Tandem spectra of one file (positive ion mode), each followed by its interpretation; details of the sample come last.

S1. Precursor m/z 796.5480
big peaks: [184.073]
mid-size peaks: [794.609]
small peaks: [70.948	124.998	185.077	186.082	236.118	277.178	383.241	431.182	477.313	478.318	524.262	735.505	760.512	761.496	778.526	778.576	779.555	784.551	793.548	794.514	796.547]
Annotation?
Ion C44H79NO9P+, likely [M+H]+ of C44H78NO9P; structure open. Likely class: Glycerophospholipids. (p = 0.77). Retention 10.3 min.
Peak formulas, by exact mass: 184.073 = C5H15NO4P+; 277.178 = C17H25O3+; 477.313 = C28H46O4P+; 478.318 = C27H44NO6+; 796.547 = C44H79NO9P+ (precursor)

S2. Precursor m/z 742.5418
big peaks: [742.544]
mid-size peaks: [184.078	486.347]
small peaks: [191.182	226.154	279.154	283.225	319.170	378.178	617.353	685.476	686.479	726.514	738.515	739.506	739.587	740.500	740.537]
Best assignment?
Best ion formula, uncertain: C39H77NNaO10+. Another ion of the same compound would help confirm this. Retention 10.5 min.

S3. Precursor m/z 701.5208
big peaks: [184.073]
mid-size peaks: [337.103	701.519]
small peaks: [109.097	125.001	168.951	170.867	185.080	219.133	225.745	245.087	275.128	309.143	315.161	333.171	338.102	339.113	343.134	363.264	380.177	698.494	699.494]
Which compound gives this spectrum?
Best ion formula, uncertain: C38H74N2O7P+. (p = 0.56). Retention 10.0 min.
Peak formulas, by exact mass: 125.001 = C2H6O4P+; 184.073 = C5H15NO4P+; 185.080 = C9H13O4+; 219.133 = C9H19N2O4+; 701.519 = C38H74N2O7P+ (precursor)

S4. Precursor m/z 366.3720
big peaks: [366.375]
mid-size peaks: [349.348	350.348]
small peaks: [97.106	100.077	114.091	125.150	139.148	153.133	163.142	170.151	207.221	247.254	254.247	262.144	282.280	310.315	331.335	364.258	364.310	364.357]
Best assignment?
Probably FA 24:1 amide, C24H47NO, as [M+H]+. Retention 11.4 min.

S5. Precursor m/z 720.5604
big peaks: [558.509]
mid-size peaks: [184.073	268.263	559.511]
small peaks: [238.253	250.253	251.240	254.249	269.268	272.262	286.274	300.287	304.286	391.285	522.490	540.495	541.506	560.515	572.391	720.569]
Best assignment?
Probably HexCer 33:0;O4, C39H77NO10, as [M+H]+. (p = 0.75). Retention 10.5 min.
Peak formulas, by exact mass: 238.253 = C16H32N+; 250.253 = C17H32N+; 254.249 = C16H32NO+; 268.263 = C17H34NO+; 286.274 = C17H36NO2+; 304.286 = C17H38NO3+; 391.285 = C24H39O4+; 522.490 = C33H64NO3+; 540.495 = C33H66NO4+; 558.509 = C33H68NO5+; 720.569 = C39H78NO10+ (precursor)

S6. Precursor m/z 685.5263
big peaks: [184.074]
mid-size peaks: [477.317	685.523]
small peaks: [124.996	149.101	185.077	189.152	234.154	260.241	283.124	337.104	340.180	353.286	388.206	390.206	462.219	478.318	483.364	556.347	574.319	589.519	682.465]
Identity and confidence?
Best ion formula, uncertain: C38H74N2O6P+. (p = 0.81). Retention 10.3 min.
Peak formulas, by exact mass: 184.074 = C5H15NO4P+; 353.286 = C25H37O+; 390.206 = C18H33NO6P+; 483.364 = C28H52O4P+; 685.523 = C38H74N2O6P+ (precursor)

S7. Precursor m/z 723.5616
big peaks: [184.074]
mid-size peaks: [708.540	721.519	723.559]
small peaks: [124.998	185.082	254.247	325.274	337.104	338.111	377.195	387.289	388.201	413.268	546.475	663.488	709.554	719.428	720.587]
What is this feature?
A weak lead: PC 30:0, C38H76NO8P, [M+NH4]+. (p = 0.58). Retention 10.7 min.
Peak formulas, by exact mass: 124.998 = C4HN2O3+; 184.074 = C5H15NO4P+; 185.082 = C9H13O4+; 254.247 = C16H32NO+; 325.274 = C20H37O3+; 413.268 = C19H42O7P+; 709.554 = C37H78N2O8P+; 723.559 = C38H80N2O8P+ (precursor)

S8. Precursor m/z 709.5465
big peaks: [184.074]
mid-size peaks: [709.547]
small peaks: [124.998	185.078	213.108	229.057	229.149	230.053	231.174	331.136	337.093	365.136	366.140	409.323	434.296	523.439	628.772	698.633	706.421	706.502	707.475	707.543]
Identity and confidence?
A weak lead: PC 29:0, C37H74NO8P, [M+NH4]+. (p = 0.53). Retention 10.0 min.
Peak formulas, by exact mass: 124.998 = C4HN2O3+; 184.074 = C5H15NO4P+; 229.057 = C5H14N2O6P+; 231.174 = C16H23O+; 409.323 = C20H46N2O4P+

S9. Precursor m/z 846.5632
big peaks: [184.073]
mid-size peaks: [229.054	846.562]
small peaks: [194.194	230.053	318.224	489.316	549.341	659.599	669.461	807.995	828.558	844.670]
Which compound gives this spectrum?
Ion C48H81NO9P+, likely [M+H]+ of C48H80NO9P; structure open. Likely class: Glycerophospholipids. (p = 0.81). Retention 10.0 min.
Peak formulas, by exact mass: 184.073 = C5H15NO4P+; 318.224 = C23H28N+; 828.558 = C48H79NO8P+; 846.562 = C48H81NO9P+ (precursor)

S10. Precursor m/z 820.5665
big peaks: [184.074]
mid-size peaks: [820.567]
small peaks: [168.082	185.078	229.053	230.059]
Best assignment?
Best ion formula, uncertain: C43H83NO11P+. (p = 0.53). Retention 10.0 min.
Peak formulas, by exact mass: 168.082 = C12H10N+; 184.074 = C5H15NO4P+; 820.567 = C43H83NO11P+ (precursor)

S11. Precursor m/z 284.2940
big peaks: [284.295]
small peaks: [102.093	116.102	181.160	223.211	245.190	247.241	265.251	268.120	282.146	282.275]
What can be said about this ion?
Best ion formula, uncertain: C18H38NO+. Retention 9.8 min.

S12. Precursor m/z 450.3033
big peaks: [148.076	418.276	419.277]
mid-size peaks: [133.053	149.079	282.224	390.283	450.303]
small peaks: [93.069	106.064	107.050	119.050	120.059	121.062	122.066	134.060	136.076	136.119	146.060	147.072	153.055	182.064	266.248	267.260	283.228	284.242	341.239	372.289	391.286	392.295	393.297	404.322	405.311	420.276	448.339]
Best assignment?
Mass differences fit CH4O to 418.276, C2H4O2 to 390.283. Retention 10.3 min.

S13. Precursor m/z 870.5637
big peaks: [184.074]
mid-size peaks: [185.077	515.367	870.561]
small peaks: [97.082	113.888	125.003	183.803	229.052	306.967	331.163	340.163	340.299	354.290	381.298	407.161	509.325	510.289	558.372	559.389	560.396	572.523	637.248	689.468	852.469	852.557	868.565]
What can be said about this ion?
Ion C50H81NO9P+, likely [M+H]+ of C50H80NO9P; structure open. Likely class: Glycerophospholipids. (p = 0.75). Retention 9.9 min.
Peak formulas, by exact mass: 184.074 = C5H15NO4P+; 340.299 = C24H38N+; 381.298 = C23H41O4+; 407.161 = C21H28O6P+; 510.289 = C30H40NO6+; 558.372 = C33H53NO4P+; 852.557 = C50H79NO8P+; 870.561 = C50H81NO9P+ (precursor)

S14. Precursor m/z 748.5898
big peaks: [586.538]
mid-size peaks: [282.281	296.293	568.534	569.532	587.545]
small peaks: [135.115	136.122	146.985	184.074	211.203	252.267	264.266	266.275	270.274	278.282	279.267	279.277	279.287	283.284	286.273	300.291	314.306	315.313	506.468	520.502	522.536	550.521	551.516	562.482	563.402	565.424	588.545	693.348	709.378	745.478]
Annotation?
Ion C41H82NO10+, likely [M+H]+ of C41H81NO10; structure open. (p = 0.75). Retention 11.2 min.
Peak formulas, by exact mass: 252.267 = C17H34N+; 279.267 = C19H35O+; 282.281 = C18H36NO+; 286.273 = C17H36NO2+; 300.291 = C18H38NO2+; 314.306 = C19H40NO2+; 550.521 = C35H68NO3+; 551.516 = C39H67O+; 568.534 = C35H70NO4+; 569.532 = C39H69O2+; 586.538 = C35H72NO5+; 587.545 = C39H71O3+

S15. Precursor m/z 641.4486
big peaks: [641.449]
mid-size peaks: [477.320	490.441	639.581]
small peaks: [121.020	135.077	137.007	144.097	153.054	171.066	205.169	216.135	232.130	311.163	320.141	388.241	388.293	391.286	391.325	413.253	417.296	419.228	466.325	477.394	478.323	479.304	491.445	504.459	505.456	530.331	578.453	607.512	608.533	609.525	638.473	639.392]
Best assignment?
Best ion formula, uncertain: C36H62N2NaO6+. Another ion of the same compound would help confirm this. (p = 0.64). Retention 10.4 min.
Peak formulas, by exact mass: 137.007 = C3H5O6+; 153.054 = C8H9O3+; 171.066 = C8H11O4+; 216.135 = C12H19NNaO+; 232.130 = C12H19NNaO2+; 391.286 = C24H39O4+; 504.459 = C34H59NNa+; 641.449 = C36H62N2NaO6+ (precursor)

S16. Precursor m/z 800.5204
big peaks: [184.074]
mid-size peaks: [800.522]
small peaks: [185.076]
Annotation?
Best ion formula, uncertain: C44H76NNaO8P+. Likely class: Glycerophospholipids. (p = 0.81). Retention 10.3 min.

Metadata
Sample origin: Tunicata
MS platform: Bruker Maxis qTOF
Preparation in this study: Tunicate extracts analysed on a Bruker Maxis qTOF mass spectrometer.
Sample metadata: material: tunicate extract; method: Bruker Maxis qTOF; setting: South Africa marine collection
Data set: South African Tunicate Collection
Tags: Tunicates
